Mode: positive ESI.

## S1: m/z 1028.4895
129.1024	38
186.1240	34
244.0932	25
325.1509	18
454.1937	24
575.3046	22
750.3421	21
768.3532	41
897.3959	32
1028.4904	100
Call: Unknown. Observed at 2.6 min.

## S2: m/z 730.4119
120.0802	1
129.1015	2
171.0767	2
446.2743	2
589.3329	5	C27H46N6NaO7+
633.3604	3
686.3858	63
687.3887	13
730.4122	100	precursor
Call: Likely CC(C)C(NC(=O)C(NC(=O)C1CCCN1C(=O)C(N)C(C)O)C(C)C)C(=O)NC(C(=O)N1CCCC1C(=O)N1CCCC1C(=O)O)C(C)C or a close isomer (C34H57N7O9, [M+Na]+). Likely class: Polypeptides. Another ion of the same compound would help confirm this. Confidence 0.75. Observed at 2.6 min.

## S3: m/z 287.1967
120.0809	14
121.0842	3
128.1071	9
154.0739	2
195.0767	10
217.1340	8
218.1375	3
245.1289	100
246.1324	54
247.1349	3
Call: Ion C14H27N2O4+, likely [M+H]+ of C14H26N2O4; structure open. Some main peaks are unassigned, so the spectrum may be mixed. Observed at 2.7 min.

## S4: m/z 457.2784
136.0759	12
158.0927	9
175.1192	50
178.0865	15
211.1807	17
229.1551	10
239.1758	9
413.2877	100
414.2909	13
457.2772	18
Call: By mass alone: 158.0927 C6H12N3O2+, 136.0759 C8H10NO+. Observed at 2.7 min.

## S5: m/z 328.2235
169.1339	12	C9H17N2O+
170.0815	7	C8H12NO3+
183.1495	9	C10H19N2O+
197.1288	10	C10H17N2O2+
198.0763	6	C9H12NO4+
211.1445	4
215.1395	4
229.1552	100	C11H21N2O3+ loss of C5H9NO
230.1588	7
328.2237	11	precursor
Call: [M+H]+ of C16H29N3O4; a weak lead is Diprotin B, CC(C)CC(NC(=O)C1CCCN1C(=O)C(N)C(C)C)C(=O)O or something close to it. Likely class: Carboxylic acids and derivatives. Confidence 0.53. Observed at 2.7 min.
Ranked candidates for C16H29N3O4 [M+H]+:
Diprotin B, CC(C)CC(NC(=O)C1CCCN1C(=O)C(N)C(C)C)C(=O)O (0.31)
CCC(C)C(NC(=O)C1CCCN1C(=O)C(N)C(C)C)C(=O)O (0.31)
not listed (0.38)

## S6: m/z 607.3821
116.0708	7	C5H10NO2+
129.1025	6
169.1339	14	C9H17N2O+
197.1288	35	C10H17N2O2+
213.1237	100	C10H17N2O3+
296.1975	73	C15H26N3O3+
297.2010	6
364.1851	6
367.2711	21
395.2660	23	C20H35N4O4+
Call: [M+H]+ of C30H50N6O7; a weak lead is CC(C)C(NC(=O)C1CCCN1)C(=O)NC(C(=O)NC(C(=O)N1CCCC1C(=O)N1CCCC1C(=O)O)C(C)C)C(C)C or something close to it. Likely class: Polypeptides. Confidence 0.65. Observed at 2.7 min.
Ranked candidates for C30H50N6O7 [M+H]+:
CC(C)C(NC(=O)C1CCCN1)C(=O)NC(C(=O)NC(C(=O)N1CCCC1C(=O)N1CCCC1C(=O)O)C(C)C)C(C)C (0.65)
CC(C)C(N)C(=O)N1CCCC1C(=O)NC(C(=O)NC(C(=O)N1CCCC1C(=O)N1CCCC1C(=O)O)C(C)C)C(C)C (in silico) (0.04)
not listed (0.31)

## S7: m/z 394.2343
120.0810	4
129.1024	2
132.1021	2
136.0759	56	C8H10NO+
231.1708	6	C11H23N2O3+
235.1093	2
235.1445	100	C13H19N2O2+
236.1480	8
263.1395	15	C14H19N2O3+
Call: [M+H]+ of C20H31N3O5; a weak lead is Tyr-Val-Ile, CCC(C)C(NC(=O)C(NC(=O)C(N)Cc1ccc(O)cc1)C(C)C)C(=O)O or something close to it. Confidence 0.52. Observed at 2.7 min.
Ranked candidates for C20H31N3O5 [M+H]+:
Tyr-Val-Leu, CC(C)CC(NC(=O)C(NC(=O)C(N)Cc1ccc(O)cc1)C(C)C)C(=O)O (0.11)
Tyr-Val-Ile, CCC(C)C(NC(=O)C(NC(=O)C(N)Cc1ccc(O)cc1)C(C)C)C(=O)O (0.07)
not listed (0.82)

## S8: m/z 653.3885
129.1024	7
169.1338	25	C9H17N2O+
185.1651	7	C10H21N2O+
197.1288	21	C10H17N2O2+
213.1601	10	C11H21N2O2+
215.1396	7	C10H19N2O3+
245.0778	9
245.1137	100	C10H17N2O5+
310.2130	23	C16H28N3O3+
441.2351	7	C20H33N4O7+
Call: [M+H]+ of C31H52N6O9; a weak lead is CC(C)CC(NC(=O)C(N)C(C)C)C(=O)N1CCCC1C(=O)NC(C(=O)N1CCCC1C(=O)NC(CCC(=O)O)C(=O)O)C(C)C or something close to it. Confidence 0.55. Observed at 2.7 min.
Ranked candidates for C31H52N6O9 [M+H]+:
CC(C)CC(NC(=O)C(N)C(C)C)C(=O)N1CCCC1C(=O)NC(C(=O)N1CCCC1C(=O)NC(CCC(=O)O)C(=O)O)C(C)C (0.55)
not listed (0.45)

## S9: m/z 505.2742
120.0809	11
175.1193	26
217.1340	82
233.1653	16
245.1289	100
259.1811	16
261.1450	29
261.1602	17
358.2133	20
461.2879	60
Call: Unknown. Observed at 2.8 min.

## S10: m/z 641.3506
129.1024	15
183.1495	10	C10H19N2O+
213.0873	8	C9H13N2O4+
229.1553	10	C11H21N2O3+
300.1196	16	C12H18N3O6+
400.2198	11
413.2040	16	C18H29N4O7+
431.2146	100	C18H31N4O8+
432.2178	11
641.3594	12
Call: Ion C29H49N6O10+, likely [M+H]+ of C29H48N6O10; structure open. Confidence 0.79. Observed at 2.8 min.

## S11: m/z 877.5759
126.0553	3
171.0769	4	C7H11N2O3+
183.1496	38	C10H19N2O+
185.1292	4	C9H17N2O2+
211.1445	85	C11H19N2O2+
229.1552	41	C11H21N2O3+
326.2081	100
327.2118	10
439.2924	76
440.2955	9
Call: Tentative composition C44H77N8O10+. Confidence 0.87. Observed at 2.8 min.

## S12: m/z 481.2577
120.0810	8
169.1086	5	C7H13N4O+
215.1184	20	C13H15N2O+
243.1133	25	C14H15N2O2+
271.1560	6	C15H19N4O+
317.1615	5	C16H21N4O3+
334.1885	20	C16H24N5O3+
408.1926	9	C23H26N3O4+ loss of C2H7N3
464.2302	20	C25H30N5O4+ loss of NH3
481.2571	100	precursor
Call: Tentative composition C25H33N6O4+. Confidence 0.76. Observed at 2.8 min.

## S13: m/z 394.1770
120.0810	6
136.0760	56	C8H10NO+
158.0968	16	C11H12N+
185.1652	5
231.1709	6
235.1085	8	C12H15N2O3+
235.1446	100	C13H19N2O2+
236.1482	6
263.1396	23	C14H19N2O3+
313.1040	7
Call: Ion C22H24N3O4+, likely [M+H]+ of C22H23N3O4; structure open. Confidence 0.81. Observed at 2.8 min.
Ranked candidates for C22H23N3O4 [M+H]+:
CC1NC(C(=O)NC(Cc2ccc(O)cc2)C(=O)O)Cc2c1[nH]c1ccccc21 (in silico) (0.10)
not listed (0.90)

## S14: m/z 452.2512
110.0715	10	C5H8N3+
136.0871	6	C7H10N3+
234.1241	100	C12H16N3O2+
235.1278	7
249.1714	93	C13H21N4O+
250.1751	7
277.1664	42	C14H21N4O2+
295.1769	39	C14H23N4O3+
347.2084	7	C18H27N4O3+
408.2611	13	C20H34N5O4+ loss of CO2
Call: Tentative composition C21H34N5O6+. Confidence 0.60. Observed at 2.9 min.

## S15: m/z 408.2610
120.0810	49
129.1024	65
130.0865	34	C6H12NO2+
132.1021	79	C6H14NO2+
147.1131	49	C6H15N2O2+
231.1133	66	C13H15N2O2+
234.1240	100	C12H16N3O2+
249.1239	48	C13H17N2O3+
249.1715	80	C13H21N4O+
277.1664	40	C14H21N4O2+
Call: Ion C20H34N5O4+, likely [M+H]+ of C20H33N5O4; structure open. A better scan would help confirm this. Confidence 0.80. Observed at 2.9 min.

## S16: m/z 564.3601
110.0714	7
120.0809	8
129.1025	17
131.0707	7	C6H11O3+
133.0862	100	C6H13O3+
136.0760	7
175.0968	6	C8H15O4+
177.1125	26	C8H17O4+
208.0970	8	C11H14NO3+
229.1551	10
Call: [M+NH4]+ of C24H50O13, probably dodecaethylene glycol, OCCOCCOCCOCCOCCOCCOCCOCCOCCOCCOCCOCCO. Confidence 0.84. Observed at 2.9 min.
Ranked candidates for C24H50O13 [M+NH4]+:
dodecaethylene glycol, OCCOCCOCCOCCOCCOCCOCCOCCOCCOCCOCCOCCO (0.84)
not listed (0.16)

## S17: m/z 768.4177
169.0975	5	C8H13N2O2+
215.1398	3
243.1344	18	C11H19N2O4+
245.1137	100	C10H17N2O5+
246.1173	4
282.1818	4	C14H24N3O3+
316.1509	3
356.2185	5
411.2245	7
413.2039	21
Call: Tentative composition C35H58N7O12+. Confidence 0.71. Observed at 2.9 min.

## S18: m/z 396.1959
104.0530	16	C4H10NS+
120.0810	18
129.1024	16
132.1021	11	C6H14NO2+
136.0759	13	C8H10NO+
155.1182	85	C8H15N2O+
166.0866	11	C9H12NO2+
203.1215	100	C9H19N2OS+
231.1166	13
297.1270	13	C14H21N2O3S+ loss of C5H9NO
Call: Likely Val-Met-Phe, CSCCC(NC(=O)C(N)C(C)C)C(=O)NC(Cc1ccccc1)C(=O)O or a close isomer (C19H29N3O4S, [M+H]+). Likely class: Polypeptides. Confidence 0.71. Observed at 2.9 min.
Ranked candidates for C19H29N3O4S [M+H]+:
Val-Met-Phe, CSCCC(NC(=O)C(N)C(C)C)C(=O)NC(Cc1ccccc1)C(=O)O (0.71)
Met-Val-Phe, CSCCC(N)C(=O)NC(C(=O)NC(Cc1ccccc1)C(=O)O)C(C)C (0.04)
not listed (0.25)

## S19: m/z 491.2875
136.0759	54	C8H10NO+
183.1495	45	C10H19N2O+
211.1444	50	C11H19N2O2+
227.1030	49	C10H15N2O4+
229.1551	99	C11H21N2O3+
233.1288	45	C13H17N2O2+
261.1238	72	C14H17N2O3+
281.1500	41	C14H21N2O4+
344.1821	69	C15H26N3O6+
378.2030	100	C19H28N3O5+
Call: Ion C25H39N4O6+, likely [M+H]+ of C25H38N4O6; structure open. Confidence 0.82. Observed at 2.9 min.

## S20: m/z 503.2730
129.1024	19
183.1130	18	C9H15N2O2+
197.1287	22	C10H17N2O2+
199.1079	15	C9H15N2O3+
201.1389	18	C13H17N2+
229.1551	100	C11H21N2O3+
239.1030	63	C11H15N2O4+
243.1343	24	C11H19N2O4+
247.1115	18	C18H15O+
257.1288	47	C15H17N2O2+
Call: Tentative composition C22H39N4O9+. A better scan would help confirm this. Confidence 0.59. Observed at 2.9 min.

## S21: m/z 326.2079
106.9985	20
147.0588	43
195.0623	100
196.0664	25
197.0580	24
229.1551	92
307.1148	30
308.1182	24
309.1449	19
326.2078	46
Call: Ion C16H28N3O4+, likely [M+H]+ of C16H27N3O4; structure open. Observed at 2.9 min.

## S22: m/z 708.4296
197.1287	27	C10H17N2O2+
213.1236	84	C10H17N2O3+
296.1973	31	C15H26N3O3+
298.1765	33	C14H24N3O4+
379.2348	17
395.2657	17
397.2451	100
468.3188	22
478.3032	34
496.3137	50	C24H42N5O6+
Call: Likely CC(C)C(NC(=O)C(NC(=O)C1CCCN1C(=O)C(N)C(C)O)C(C)C)C(=O)NC(C(=O)N1CCCC1C(=O)N1CCCC1C(=O)O)C(C)C or a close isomer (C34H57N7O9, [M+H]+). Likely class: Polypeptides. Confidence 0.80. Observed at 3.0 min.
Ranked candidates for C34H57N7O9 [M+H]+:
CC(C)C(NC(=O)C(NC(=O)C1CCCN1C(=O)C(N)C(C)O)C(C)C)C(=O)NC(C(=O)N1CCCC1C(=O)N1CCCC1C(=O)O)C(C)C (0.80)
not listed (0.20)

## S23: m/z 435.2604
120.0809	15
128.0707	15	C6H10NO2+
129.1024	7
166.0865	9	C9H12NO2+
167.1545	66	C10H19N2+
195.1494	48	C11H19N2O+
223.1445	83	C12H19N2O2+
224.1482	6
225.1237	100	C11H17N2O3+
226.1273	7
Call: Ion C22H35N4O5+, likely [M+H]+ of C22H34N4O5; structure open. Confidence 0.80. Observed at 3.0 min.

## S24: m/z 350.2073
120.0810	69
121.0843	3
132.1021	4	C6H14NO2+
191.1181	100	C11H15N2O+
192.1216	6
219.1132	16	C12H15N2O2+
279.1707	9	C15H23N2O3+ loss of C3H5NO
Call: [M+H]+ of C18H27N3O4; a weak lead is Ala-Phe-Leu, CC(C)CC(NC(=O)C(Cc1ccccc1)NC(=O)C(C)N)C(=O)O or something close to it. Confidence 0.51. Observed at 3.1 min.
Ranked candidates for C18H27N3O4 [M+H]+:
Ala-Phe-Leu, CC(C)CC(NC(=O)C(Cc1ccccc1)NC(=O)C(C)N)C(=O)O (0.11)
Ala-Phe-Ile, CCC(C)C(NC(=O)C(Cc1ccccc1)NC(=O)C(C)N)C(=O)O (0.06)
not listed (0.83)

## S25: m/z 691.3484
116.0708	7	C5H10NO2+
173.1289	5	C8H17N2O2+
201.1236	20	C9H17N2O3+
213.1237	100	C10H17N2O3+
214.1273	6
245.1288	5	C14H17N2O2+
251.1219	5	C13H19N2OS+
287.1431	6
332.1643	13
360.1925	4
Call: Tentative composition C33H51N6O8S+. Likely class: Polypeptides. Confidence 0.89. Observed at 3.1 min.

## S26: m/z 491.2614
120.0810	14
158.0928	14	C6H12N3O2+
175.1193	43	C6H15N4O2+
229.1551	16	C11H21N2O3+
245.1653	24	C15H21N2O+
263.1396	11	C14H19N2O3+
317.1614	15	C16H21N4O3+
447.2722	100	C22H35N6O4+ loss of CO2
448.2753	12
491.2620	12	precursor
Call: Ion C23H35N6O6+, likely [M+H]+ of C23H34N6O6; structure open. Confidence 0.90. Observed at 3.1 min.

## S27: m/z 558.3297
126.0552	3
171.1494	3
195.1131	5	C10H15N2O2+
199.1444	3
263.1395	39	C14H19N2O3+
264.1431	3
360.1924	100	C19H26N3O4+
361.1956	14
Call: Likely CC(C)C(N)C(=O)NC(C(=O)N1CCCC1C(=O)N1CCCC1C(=O)NC(Cc1ccccc1)C(=O)O)C(C)C or a close isomer (C29H43N5O6, [M+H]+). Likely class: Polypeptides. Confidence 0.78. Observed at 3.1 min.
Ranked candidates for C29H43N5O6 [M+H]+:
CC(C)C(N)C(=O)NC(C(=O)N1CCCC1C(=O)N1CCCC1C(=O)NC(Cc1ccccc1)C(=O)O)C(C)C (0.78)
not listed (0.22)

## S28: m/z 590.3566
120.0810	7
136.0759	11	C8H10NO+
185.1651	13	C10H21N2O+
213.1237	43	C10H17N2O3+
233.1288	86	C13H17N2O2+
261.1238	100	C14H17N2O3+
262.1275	8
281.1501	34	C14H21N2O4+
378.2029	88	C19H28N3O5+
379.2067	9
Call: Ion C30H48N5O7+, likely [M+H]+ of C30H47N5O7; structure open. Likely class: Polypeptides. Confidence 0.90. Observed at 3.2 min.

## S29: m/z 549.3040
110.0715	5	C5H8N3+
120.0809	5
229.1549	11	C11H21N2O3+
234.1241	62	C12H16N3O2+
249.1714	46	C13H21N4O+
277.1664	100	C14H21N4O2+
278.1702	8
279.1340	10	C14H19N2O4+
362.2562	5	C19H32N5O2+
390.2509	20	C20H32N5O3+
Call: Tentative composition C26H41N6O7+. A better scan would help confirm this. Confidence 0.70. Observed at 3.2 min.

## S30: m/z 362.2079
120.0810	16
132.0810	42	C9H10N+
132.1021	3
134.0968	3
146.0966	19	C10H12N+
175.1233	27	C11H15N2+
203.1181	100	C12H15N2O+
204.1217	6
231.1132	14	C13H15N2O2+
291.1709	7	C16H23N2O3+ loss of C3H5NO
Call: Ion C19H28N3O4+, likely [M+H]+ of C19H27N3O4; structure open. Confidence 0.88. Observed at 3.2 min.

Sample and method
Organism: Pseudomonas sp. GV034
MS platform: Q Exactive
Study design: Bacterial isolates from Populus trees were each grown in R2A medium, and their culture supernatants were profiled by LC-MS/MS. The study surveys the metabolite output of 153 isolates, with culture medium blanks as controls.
Extract: methanol-water (1:1)
Strain: Pseudomonas sp. GV034
Material: culture supernatant
Method: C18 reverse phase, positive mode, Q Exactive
Medium: R2A
Project: Populus trees 153 microbial isolates
Tags: Populus tree, Plant-microbiome
